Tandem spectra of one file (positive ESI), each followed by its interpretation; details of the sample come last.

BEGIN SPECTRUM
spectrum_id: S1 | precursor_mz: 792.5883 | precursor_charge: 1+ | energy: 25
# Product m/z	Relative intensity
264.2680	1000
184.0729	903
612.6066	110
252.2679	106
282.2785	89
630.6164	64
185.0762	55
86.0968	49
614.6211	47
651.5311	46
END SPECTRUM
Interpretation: Likely the lipid PC O-38:6 (C46H82NO7P, [M+H]+). Eluted at 12.4 min.

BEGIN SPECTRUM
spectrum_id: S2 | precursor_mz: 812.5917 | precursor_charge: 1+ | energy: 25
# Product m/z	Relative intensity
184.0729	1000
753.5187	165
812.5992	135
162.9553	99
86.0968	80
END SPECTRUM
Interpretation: Likely the lipid PC O-36:1 (C44H88NO7P, [M+K]+). This ion alone may not settle the call. The spectrum may be mixed. Eluted at 12.5 min.

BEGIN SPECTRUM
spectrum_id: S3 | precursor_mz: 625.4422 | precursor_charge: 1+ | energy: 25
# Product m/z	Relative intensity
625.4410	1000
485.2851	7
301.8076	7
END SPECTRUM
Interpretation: Ion formula C37H62NaO6+; adduct and structure open. This ion alone may not settle the call. Eluted at 12.6 min.

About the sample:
Species: Homo sapiens
MS platform: ABI Sciex 6600 TripleTOF
Sample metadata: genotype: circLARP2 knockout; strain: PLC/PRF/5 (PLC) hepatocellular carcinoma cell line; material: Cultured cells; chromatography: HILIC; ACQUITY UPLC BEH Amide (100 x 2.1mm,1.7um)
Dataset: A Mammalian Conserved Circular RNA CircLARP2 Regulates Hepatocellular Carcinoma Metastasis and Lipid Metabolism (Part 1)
